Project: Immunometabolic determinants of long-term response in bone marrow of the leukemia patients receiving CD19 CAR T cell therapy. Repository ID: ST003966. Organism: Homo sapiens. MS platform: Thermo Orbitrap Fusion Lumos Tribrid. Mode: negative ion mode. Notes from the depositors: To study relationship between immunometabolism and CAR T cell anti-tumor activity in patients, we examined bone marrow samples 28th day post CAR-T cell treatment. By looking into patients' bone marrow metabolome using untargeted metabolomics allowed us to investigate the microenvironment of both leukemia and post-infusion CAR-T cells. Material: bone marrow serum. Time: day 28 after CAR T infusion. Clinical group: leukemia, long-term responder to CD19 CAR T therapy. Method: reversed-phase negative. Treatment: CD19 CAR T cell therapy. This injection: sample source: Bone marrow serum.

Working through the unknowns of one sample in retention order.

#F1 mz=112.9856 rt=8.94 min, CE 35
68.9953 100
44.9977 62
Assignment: [M-H]- of C2HF3O2, probably Trifluoroacetic acid, O=C(O)C(F)(F)F. Likely class: Carboxylic acids and derivatives.
Possible structures for C2HF3O2 [M-H]- (probability): 0.81 Trifluoroacetic acid, O=C(O)C(F)(F)F; 0.19 not listed
Assigned peaks: 68.9953 CF3- (CO2 lost)

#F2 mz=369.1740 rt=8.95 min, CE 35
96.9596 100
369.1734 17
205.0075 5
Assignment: Tentatively epiandrosterone sulfate, CC12CCC3C(CCC4CC(OS(=O)(=O)O)CCC43C)C1CCC2=O or a related isomer (C19H30O5S, [M-H]-). Likely class: Steroids and steroid derivatives. The spectrum may be mixed.
Possible structures for C19H30O5S [M-H]- (probability): 0.32 epiandrosterone sulfate, CC12CCC3C(CCC4CC(OS(=O)(=O)O)CCC43C)C1CCC2=O; 0.07 4-androsten-3beta,17beta-diol 17-sulfate, CC12CCC(O)C=C1CCC1C2CCC2(C)C(OS(=O)(=O)O)CCC12; 0.05 CC12CCCCC1=CCC1C2CCC2(C(O)OS(=O)(=O)O)CCCC12; 0.56 not listed
Assigned peaks: 369.1734 precursor; 96.9596 HO4S-

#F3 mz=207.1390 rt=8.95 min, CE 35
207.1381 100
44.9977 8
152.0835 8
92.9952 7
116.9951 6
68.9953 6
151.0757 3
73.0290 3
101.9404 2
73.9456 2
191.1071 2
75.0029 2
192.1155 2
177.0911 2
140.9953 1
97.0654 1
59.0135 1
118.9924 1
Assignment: C13H19O2-; most likely C13H20O2 as [M-H]-. No structure assigned.

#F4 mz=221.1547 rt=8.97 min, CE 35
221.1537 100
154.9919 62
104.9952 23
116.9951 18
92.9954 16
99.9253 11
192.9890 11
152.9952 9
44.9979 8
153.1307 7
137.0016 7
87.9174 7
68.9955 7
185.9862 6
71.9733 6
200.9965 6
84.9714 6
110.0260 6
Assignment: Composition C14H21O2-; not identified further. May be an in-source fragment. Some main peaks are unassigned, so the spectrum may be mixed.

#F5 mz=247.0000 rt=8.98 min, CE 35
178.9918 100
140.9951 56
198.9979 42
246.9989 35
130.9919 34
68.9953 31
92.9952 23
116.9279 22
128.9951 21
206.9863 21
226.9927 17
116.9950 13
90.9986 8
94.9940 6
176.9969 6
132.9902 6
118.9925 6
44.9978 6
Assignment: C8H2F7O-; most likely C8H3F7O as [M-H]-. No structure assigned.
Possible structures for C8H3F7O [M-H]- (probability): 0.10 4-fluoro-3,5-bis(trifluoromethyl)phenol, Oc1cc(C(F)(F)F)c(F)c(C(F)(F)F)c1; 0.08 2-fluoro-3,5-bis(trifluoromethyl)phenol, Oc1cc(C(F)(F)F)cc(C(F)(F)F)c1F; 0.07 3-fluoro-4,5-bis(trifluoromethyl)phenol, Oc1cc(F)c(C(F)(F)F)c(C(F)(F)F)c1; 0.04 2-fluoro-3,4-bis(trifluoromethyl)phenol, Oc1ccc(C(F)(F)F)c(C(F)(F)F)c1F; 0.04 3-fluoro-2,5-bis(trifluoromethyl)phenol, Oc1cc(C(F)(F)F)cc(F)c1C(F)(F)F; 0.67 not listed
Assigned peaks: 246.9989 precursor; 226.9927 C8HF6O- (HF lost); 198.9979 C7HF6- (CHFO lost); 176.9969 C7HF4O- (CHF3 lost); 132.9902 C5F3O- (C3H2F4 lost); 116.9950 C5F3- (C3H2F4O lost); 92.9952 C3F3- (C5H2F4O lost); 68.9953 CF3- (C7H2F4O lost)

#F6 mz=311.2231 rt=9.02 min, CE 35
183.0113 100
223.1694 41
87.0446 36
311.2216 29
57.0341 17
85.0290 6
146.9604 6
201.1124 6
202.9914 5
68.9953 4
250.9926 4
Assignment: Composition C18H31O4-; not identified further. The spectrum may be mixed.

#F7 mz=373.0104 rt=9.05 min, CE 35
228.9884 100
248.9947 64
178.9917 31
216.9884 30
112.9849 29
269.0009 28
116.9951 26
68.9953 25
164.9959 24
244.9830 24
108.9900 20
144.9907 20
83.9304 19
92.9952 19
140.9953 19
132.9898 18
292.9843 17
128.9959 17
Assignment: Unknown.

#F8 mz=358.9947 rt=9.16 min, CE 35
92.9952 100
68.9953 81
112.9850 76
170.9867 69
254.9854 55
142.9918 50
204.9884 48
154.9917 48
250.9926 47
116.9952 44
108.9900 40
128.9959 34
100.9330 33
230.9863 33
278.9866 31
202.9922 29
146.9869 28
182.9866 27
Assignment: Likely metal adduct ion. The spectrum may be mixed.

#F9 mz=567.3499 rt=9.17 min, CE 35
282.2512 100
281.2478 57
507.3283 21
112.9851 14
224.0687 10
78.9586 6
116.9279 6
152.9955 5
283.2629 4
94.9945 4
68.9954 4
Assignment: Composition C27H53NO9P-; not identified further. What was isolated is the M+1 isotope of that ion.

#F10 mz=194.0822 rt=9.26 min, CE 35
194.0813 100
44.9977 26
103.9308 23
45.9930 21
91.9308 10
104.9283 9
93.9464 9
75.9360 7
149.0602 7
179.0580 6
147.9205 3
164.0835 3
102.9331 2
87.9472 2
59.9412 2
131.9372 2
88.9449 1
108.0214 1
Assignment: C10H12NO3-; most likely C10H13NO3 as [M-H]-. No structure assigned.

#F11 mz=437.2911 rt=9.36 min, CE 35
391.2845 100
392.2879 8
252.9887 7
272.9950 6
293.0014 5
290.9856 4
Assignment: Ion formula probably C25H41O6-. This ion alone may not settle the call.
Assigned peaks: 391.2845 C24H39O4- (CH2O2 lost)

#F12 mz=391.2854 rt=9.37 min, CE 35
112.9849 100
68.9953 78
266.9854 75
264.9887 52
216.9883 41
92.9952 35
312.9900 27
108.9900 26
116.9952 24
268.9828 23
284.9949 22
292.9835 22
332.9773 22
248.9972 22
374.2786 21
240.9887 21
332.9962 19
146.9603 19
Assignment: Composition C24H39O4-; not identified further. This scan alone may not settle the call. Some main peaks are unassigned, so the spectrum may be mixed.

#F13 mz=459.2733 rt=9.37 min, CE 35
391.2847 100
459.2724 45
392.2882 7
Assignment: Composition C25H40NaO6-; not identified further. This ion alone may not settle the call.

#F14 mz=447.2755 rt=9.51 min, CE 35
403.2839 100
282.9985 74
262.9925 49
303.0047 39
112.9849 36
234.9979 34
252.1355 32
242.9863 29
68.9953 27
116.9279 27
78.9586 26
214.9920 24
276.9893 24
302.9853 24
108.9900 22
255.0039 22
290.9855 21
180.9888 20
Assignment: Ion formula probably C26H39O6-. This scan alone may not settle the call. Some main peaks are unassigned, so the spectrum may be mixed. The spectrum may be mixed.

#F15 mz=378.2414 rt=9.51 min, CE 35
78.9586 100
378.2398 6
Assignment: Probably SPBP 18:1;O2, C18H38NO5P, as [M-H]-.
Assigned peaks: 378.2398 precursor; 78.9586 O3P-

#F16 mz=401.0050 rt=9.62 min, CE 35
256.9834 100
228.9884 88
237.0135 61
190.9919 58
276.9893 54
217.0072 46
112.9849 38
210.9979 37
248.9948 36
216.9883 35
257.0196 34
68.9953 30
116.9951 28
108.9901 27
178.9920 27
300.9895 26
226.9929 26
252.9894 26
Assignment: No confident match or formula. The spectrum may be mixed.

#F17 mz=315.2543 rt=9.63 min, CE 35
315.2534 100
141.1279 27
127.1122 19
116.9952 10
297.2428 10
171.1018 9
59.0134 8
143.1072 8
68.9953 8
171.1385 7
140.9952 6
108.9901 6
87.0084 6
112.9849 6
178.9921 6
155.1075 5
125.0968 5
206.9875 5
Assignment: [M-H]- of C18H36O4; probably 9,10-Dihydroxystearic acid, CCCCCCCCC(O)C(O)CCCCCCCC(=O)O or a near isomer.
Possible structures for C18H36O4 [M-H]- (probability): 0.21 9,10-Dihydroxystearic acid, CCCCCCCCC(O)C(O)CCCCCCCC(=O)O; 0.04 8,10-dihydroxyoctadecanoic acid, CCCCCCCCC(O)CC(O)CCCCCCC(=O)O; 0.75 not listed
Assigned peaks: 315.2534 precursor; 297.2428 C18H33O3- (H2O lost); 171.1385 C10H19O2- (C8H16O2 lost); 171.1018 C9H15O3- (C9H20O lost); 155.1075 C9H15O2- (C9H20O2 lost); 143.1072 C8H15O2- (C10H20O2 lost); 141.1279 C9H17O- (C9H18O3 lost); 127.1122 C8H15O- (C10H20O3 lost); 125.0968 C8H13O- (C10H22O3 lost); 87.0084 C3H3O3-; 59.0134 C2H3O2-

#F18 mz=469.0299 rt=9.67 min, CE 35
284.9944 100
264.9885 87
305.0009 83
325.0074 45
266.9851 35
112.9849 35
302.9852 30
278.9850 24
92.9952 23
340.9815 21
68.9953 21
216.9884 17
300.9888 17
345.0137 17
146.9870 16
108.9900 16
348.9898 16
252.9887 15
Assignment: Likely metal adduct ion. The spectrum may be mixed.

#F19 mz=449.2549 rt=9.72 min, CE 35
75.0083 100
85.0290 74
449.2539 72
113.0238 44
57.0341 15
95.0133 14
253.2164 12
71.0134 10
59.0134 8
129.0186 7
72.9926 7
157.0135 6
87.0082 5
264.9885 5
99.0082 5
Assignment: Tentatively CC12C=CCC1C1CCC3CC(OC4OC(C(=O)O)C(O)C(O)C4O)CCC3(C)C1CC2 or a related isomer (C25H38O7, [M-H]-).
Possible structures for C25H38O7 [M-H]- (probability): 0.22 CC12C=CCC1C1CCC3CC(OC4OC(C(=O)O)C(O)C(O)C4O)CCC3(C)C1CC2; 0.78 not listed
Assigned peaks: 449.2539 precursor; 253.2164 C16H29O2- (C9H8O5 lost); 157.0135 C6H5O5-; 129.0186 C5H5O4-; 113.0238 C5H5O3-; 99.0082 C4H3O3-; 95.0133 C5H3O2-; 87.0082 C3H3O3-; 85.0290 C4H5O2-; 75.0083 C2H3O3-; 72.9926 C2HO3-; 71.0134 C3H3O2-; 59.0134 C2H3O2-; 57.0341 C3H5O-

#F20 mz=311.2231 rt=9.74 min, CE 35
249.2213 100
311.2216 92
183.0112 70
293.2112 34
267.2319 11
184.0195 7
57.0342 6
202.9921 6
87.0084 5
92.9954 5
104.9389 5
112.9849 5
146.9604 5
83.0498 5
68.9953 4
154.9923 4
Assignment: Tentatively the lipid FA 18:2;O2 (C18H32O4, [M-H]-).
Assigned peaks: 311.2216 precursor; 293.2112 C18H29O3- (H2O lost); 267.2319 C17H31O2- (CO2 lost); 249.2213 C17H29O- (CH2O3 lost); 87.0084 C3H3O3-; 83.0498 C5H7O-; 57.0342 C3H5O-

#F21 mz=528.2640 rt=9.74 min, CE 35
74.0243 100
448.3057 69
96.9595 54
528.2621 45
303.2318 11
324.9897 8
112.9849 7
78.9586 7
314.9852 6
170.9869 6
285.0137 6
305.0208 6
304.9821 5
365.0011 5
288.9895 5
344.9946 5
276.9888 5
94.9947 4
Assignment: Tentatively CC(CCC(=O)NCC(=O)O)C1CCC2C3C(O)CC4CC(OS(=O)(=O)O)CCC4(C)C3CCC12C or a related isomer (C26H43NO8S, [M-H]-). Likely class: Steroids and steroid derivatives.
Possible structures for C26H43NO8S [M-H]- (probability): 0.24 CC(CCC(=O)NCC(=O)O)C1CCC2C3C(O)CC4CC(OS(=O)(=O)O)CCC4(C)C3CCC12C; 0.12 glycochenodeoxycholic acid 7-sulfate, CC(CCC(=O)NCC(=O)O)C1CCC2C3C(OS(=O)(=O)O)CC4CC(O)CCC4(C)C3CCC12C; 0.05 glycodeoxycholic acid 3-sulfate, CC(CCC(=O)NCC(=O)O)C1CCC2C3CCC4CC(OS(=O)(=O)O)CCC4(C)C3CC(O)C12C; 0.59 not listed
Assigned peaks: 528.2621 precursor; 448.3057 C26H42NO5- (SO3 lost); 303.2318 C20H31O2-; 96.9595 HO4S-; 94.9947 C5H3S-; 74.0243 C2H4NO2-

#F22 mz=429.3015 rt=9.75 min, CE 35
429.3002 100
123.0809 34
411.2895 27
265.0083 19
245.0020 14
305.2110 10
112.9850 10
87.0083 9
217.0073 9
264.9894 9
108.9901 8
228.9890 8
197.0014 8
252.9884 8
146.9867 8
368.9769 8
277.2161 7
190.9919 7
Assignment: [M-H]- of C27H42O4; probably CC(CCCC(C)C1CCC2C3C(O)CC4=CC(=O)CCC4(C)C3CCC12C)C(=O)O or a near isomer. The spectrum may be mixed.

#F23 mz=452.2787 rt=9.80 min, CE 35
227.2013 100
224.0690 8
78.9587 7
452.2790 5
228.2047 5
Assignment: C21H43NO7P-; most likely C21H44NO7P as [M-H]-. No structure assigned. Likely class: Glycerophospholipids.
Possible structures for C21H44NO7P [M-H]- (probability): 0.30 CCCCCCCCCCCCCC(=O)OCC(O)COP(=O)(O)OCCN(C)C; 0.70 not listed
Assigned peaks: 452.2790 precursor; 227.2013 C14H27O2-; 224.0690 C7H15NO5P-; 78.9587 O3P-

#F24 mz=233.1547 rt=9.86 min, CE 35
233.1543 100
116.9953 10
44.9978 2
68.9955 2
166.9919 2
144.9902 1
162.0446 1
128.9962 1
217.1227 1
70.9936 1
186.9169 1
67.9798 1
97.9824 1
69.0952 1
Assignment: Composition C15H21O2-; not identified further.

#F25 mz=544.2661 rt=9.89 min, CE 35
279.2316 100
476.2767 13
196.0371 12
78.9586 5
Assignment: Probably LPE 18:2, C23H44NO7P, as [M-H+HCOONa]-. This ion alone may not settle the call.
Assigned peaks: 476.2767 C23H43NO7P- (CHNaO2 lost); 279.2316 C18H31O2-; 78.9586 O3P-
